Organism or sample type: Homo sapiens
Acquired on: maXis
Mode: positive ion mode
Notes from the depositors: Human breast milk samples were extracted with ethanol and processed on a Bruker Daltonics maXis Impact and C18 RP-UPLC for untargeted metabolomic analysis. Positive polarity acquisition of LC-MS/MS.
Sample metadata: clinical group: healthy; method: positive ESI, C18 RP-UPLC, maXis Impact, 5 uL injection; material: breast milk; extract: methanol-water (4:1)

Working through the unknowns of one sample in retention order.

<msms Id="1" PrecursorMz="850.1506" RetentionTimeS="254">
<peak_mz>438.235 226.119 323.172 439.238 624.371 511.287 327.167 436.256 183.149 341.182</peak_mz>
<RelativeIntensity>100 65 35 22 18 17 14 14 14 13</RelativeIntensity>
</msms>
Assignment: Not annotated.

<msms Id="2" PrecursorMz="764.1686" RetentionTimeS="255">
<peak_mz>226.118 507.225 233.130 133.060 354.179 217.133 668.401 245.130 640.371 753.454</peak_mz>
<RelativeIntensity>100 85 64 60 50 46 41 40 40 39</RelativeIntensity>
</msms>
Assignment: Unassigned.

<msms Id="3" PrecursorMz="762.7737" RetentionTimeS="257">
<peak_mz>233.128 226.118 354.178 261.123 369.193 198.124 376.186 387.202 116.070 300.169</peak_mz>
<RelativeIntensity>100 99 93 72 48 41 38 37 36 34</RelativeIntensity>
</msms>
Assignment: Small ions: 116.070 C5H10NO2+.

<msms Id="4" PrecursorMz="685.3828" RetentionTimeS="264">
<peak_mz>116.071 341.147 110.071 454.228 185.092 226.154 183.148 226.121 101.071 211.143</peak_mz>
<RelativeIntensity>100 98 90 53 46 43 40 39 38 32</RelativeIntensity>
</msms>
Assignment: Small ions: 116.071 C5H10NO2+, 110.071 C5H8N3+, 101.071 C4H9N2O+.

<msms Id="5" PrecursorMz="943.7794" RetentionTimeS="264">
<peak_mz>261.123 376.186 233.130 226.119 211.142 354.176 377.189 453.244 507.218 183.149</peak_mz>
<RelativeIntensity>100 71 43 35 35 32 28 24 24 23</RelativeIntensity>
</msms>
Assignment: No annotation.

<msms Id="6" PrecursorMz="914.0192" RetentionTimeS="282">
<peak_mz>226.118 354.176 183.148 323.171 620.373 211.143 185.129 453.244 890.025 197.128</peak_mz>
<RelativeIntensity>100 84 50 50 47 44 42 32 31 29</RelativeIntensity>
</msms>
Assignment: Unknown.

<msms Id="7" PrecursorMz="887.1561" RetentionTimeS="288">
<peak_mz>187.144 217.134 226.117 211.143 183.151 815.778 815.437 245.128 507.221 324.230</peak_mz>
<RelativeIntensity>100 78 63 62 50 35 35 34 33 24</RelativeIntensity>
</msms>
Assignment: No annotation.

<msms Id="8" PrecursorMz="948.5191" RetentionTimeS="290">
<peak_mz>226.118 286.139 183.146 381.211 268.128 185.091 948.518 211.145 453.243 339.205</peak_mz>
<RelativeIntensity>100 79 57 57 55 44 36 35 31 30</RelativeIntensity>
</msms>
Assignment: No annotation.

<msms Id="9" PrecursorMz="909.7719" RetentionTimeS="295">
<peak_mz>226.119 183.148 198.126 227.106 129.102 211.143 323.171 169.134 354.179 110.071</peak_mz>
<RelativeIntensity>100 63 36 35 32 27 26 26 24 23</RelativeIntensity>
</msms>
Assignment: Small ions: 169.134 C9H17N2O+.

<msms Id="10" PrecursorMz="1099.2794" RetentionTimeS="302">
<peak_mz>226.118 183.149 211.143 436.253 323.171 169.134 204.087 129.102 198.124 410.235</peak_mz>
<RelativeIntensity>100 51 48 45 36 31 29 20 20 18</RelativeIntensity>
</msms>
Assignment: Small ions: 169.134 C9H17N2O+, 129.102 C6H13N2O+.

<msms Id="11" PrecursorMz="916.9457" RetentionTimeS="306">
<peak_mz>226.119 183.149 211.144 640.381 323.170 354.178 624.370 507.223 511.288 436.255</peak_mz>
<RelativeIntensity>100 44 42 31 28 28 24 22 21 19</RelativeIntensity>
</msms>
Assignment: No confident match or formula.

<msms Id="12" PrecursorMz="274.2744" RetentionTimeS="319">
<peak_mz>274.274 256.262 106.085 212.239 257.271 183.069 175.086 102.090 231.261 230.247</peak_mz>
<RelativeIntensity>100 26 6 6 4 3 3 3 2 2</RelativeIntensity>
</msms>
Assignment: Composition C16H36NO2+; not identified further. This scan alone may not settle the call.

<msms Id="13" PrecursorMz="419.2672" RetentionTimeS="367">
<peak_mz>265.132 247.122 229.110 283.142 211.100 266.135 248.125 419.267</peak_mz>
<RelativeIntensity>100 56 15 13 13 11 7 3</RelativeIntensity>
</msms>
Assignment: Formula candidates: C20H40N2O5P+ 0.10.

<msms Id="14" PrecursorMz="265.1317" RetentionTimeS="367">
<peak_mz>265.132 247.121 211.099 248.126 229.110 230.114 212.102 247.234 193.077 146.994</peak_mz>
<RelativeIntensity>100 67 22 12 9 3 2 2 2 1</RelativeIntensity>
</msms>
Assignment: Neutral losses: H2O to 247.121, 2 H2O to 229.110, 3 H2O to 211.099. Formula candidates: C10H22N2O4P+ 0.15.

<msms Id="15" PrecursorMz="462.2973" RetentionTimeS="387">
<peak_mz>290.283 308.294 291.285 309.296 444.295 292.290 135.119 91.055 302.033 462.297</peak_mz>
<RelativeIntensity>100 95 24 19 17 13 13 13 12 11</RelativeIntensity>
<label>"C20H36N+" "C20H38NO+" "" "" "" "" "" "C7H7+" "" "C23H45NO6P+ (precursor)"</label>
</msms>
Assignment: Tentative composition C23H45NO6P+.

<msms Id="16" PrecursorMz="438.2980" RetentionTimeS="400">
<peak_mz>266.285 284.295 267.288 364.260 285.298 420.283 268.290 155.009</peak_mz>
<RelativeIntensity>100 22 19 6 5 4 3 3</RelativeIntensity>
<label>"C18H36N+" "C18H38NO+" "" "C18H39NO4P+ (C3H6O2 lost)" "" "" "" ""</label>
</msms>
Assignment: A weak lead: LPE O-16:1, C21H44NO6P, [M+H]+. This scan alone may not settle the call.

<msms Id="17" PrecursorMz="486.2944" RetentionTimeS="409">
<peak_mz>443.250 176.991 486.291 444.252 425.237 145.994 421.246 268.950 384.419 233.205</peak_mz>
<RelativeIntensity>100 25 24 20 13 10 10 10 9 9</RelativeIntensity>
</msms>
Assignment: Composition C23H46NNaO6P+; not identified further.

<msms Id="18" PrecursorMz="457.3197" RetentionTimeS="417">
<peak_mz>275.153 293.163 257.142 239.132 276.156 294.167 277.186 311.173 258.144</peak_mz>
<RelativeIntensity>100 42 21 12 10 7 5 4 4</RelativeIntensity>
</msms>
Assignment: Formula candidates: C24H46N2O4P+ 0.22.

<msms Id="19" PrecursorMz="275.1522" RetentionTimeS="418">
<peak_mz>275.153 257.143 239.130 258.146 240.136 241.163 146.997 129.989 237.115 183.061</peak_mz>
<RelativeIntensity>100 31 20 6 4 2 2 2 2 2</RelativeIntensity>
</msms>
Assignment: Neutral losses: H2O to 257.143, 2 H2O to 239.130.

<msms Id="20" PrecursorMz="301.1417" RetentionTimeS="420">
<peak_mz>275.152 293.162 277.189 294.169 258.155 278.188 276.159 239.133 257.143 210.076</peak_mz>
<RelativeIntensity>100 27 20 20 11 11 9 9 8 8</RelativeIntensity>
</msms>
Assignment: Composition C16H22NaO4+; not identified further. This ion alone may not settle the call. Some main peaks are unassigned, so the spectrum may be mixed.

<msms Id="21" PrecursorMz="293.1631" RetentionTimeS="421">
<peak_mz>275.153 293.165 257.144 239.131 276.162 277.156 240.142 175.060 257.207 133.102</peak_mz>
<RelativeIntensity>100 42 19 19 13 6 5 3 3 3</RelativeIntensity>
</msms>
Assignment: Neutral losses: H2O to 275.153, 3 H2O to 239.131. Formula candidates: C11H25N4O3S+ 0.25.

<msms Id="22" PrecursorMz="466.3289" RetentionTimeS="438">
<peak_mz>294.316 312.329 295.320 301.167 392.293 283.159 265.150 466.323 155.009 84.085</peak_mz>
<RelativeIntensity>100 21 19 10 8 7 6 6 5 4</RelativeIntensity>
<label>"C20H40N+" "" "" "" "C20H43NO4P+ (C3H6O2 lost)" "" "" "" "" ""</label>
</msms>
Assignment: Probably LPE O-18:1, C23H48NO6P, as [M+H]+. This scan alone may not settle the call.

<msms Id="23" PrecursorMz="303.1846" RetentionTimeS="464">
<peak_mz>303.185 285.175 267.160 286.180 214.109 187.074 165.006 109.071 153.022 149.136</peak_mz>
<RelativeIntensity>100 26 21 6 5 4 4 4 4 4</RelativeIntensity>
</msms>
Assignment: Neutral losses: H2O to 285.175.

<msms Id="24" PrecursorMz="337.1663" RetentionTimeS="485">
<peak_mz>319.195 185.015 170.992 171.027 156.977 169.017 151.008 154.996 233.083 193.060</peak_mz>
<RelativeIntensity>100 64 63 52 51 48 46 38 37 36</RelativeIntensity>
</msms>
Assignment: Likely metal adduct ion. This scan alone may not settle the call.

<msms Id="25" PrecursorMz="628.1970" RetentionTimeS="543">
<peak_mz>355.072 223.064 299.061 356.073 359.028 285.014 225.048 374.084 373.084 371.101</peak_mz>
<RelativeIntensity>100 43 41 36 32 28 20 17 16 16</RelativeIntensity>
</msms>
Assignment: Likely siloxane background ion.

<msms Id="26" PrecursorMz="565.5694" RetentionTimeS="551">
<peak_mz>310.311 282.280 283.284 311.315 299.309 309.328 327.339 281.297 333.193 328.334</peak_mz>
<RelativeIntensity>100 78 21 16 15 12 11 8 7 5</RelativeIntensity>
<label>"C20H40NO+" "C18H36NO+" "" "" "" "C20H41N2+" "C20H43N2O+" "" "" ""</label>
</msms>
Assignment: [M+H]+ of C36H72N2O2; a weak lead is N-[2-(hexadecanoylamino)ethyl]octadecanamide, CCCCCCCCCCCCCCCCCC(=O)NCCNC(=O)CCCCCCCCCCCCCCC or something close to it. This scan alone may not settle the call.
Chance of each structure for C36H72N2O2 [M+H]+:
- N-[2-(hexadecanoylamino)ethyl]octadecanamide, CCCCCCCCCCCCCCCCCC(=O)NCCNC(=O)CCCCCCCCCCCCCCC: 0.68
- none of these: 0.32

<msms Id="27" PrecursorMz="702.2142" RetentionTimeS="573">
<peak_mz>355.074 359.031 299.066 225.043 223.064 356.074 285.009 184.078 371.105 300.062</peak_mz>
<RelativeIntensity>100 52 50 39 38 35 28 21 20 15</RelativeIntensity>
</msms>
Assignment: Likely siloxane background ion.

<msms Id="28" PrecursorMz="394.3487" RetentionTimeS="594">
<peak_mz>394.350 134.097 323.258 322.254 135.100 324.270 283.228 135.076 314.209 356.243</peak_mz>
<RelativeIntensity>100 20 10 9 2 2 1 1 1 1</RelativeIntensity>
<label>"C28H44N+ (precursor)" "C9H12N+" "" "C23H32N+ (C5H12 lost)" "" "C23H34N+ (C5H10 lost)" "" "" "" ""</label>
</msms>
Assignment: [M+H]+ of C28H43N; best candidate, uncertain: DODPA, CC(C)(C)CC(C)(C)c1ccc(Nc2ccc(C(C)(C)CC(C)(C)C)cc2)cc1. This scan alone may not settle the call.
Chance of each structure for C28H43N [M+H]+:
- DODPA, CC(C)(C)CC(C)(C)c1ccc(Nc2ccc(C(C)(C)CC(C)(C)C)cc2)cc1: 0.64
- CCC(C)CC(C)(C)c1ccc(Nc2ccc(C(C)(C)CC(C)(C)C)cc2)cc1: 0.04
- none of these: 0.32

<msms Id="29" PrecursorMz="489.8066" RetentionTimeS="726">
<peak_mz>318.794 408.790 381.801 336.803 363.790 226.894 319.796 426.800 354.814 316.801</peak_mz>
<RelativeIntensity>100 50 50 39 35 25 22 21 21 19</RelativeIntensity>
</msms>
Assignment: Likely inorganic or metal-containing ion.

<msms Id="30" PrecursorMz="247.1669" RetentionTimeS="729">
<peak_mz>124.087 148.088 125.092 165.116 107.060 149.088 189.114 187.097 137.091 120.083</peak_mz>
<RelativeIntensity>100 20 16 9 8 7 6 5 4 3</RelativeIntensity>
<label>"C6H10N3+" "C8H10N3+ (C4H9N3 lost)" "" "" "C6H7N2+" "" "C10H13N4+ (C2H6N2 lost)" "" "" ""</label>
</msms>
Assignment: Composition C12H19N6+; not identified further. This scan alone may not settle the call.
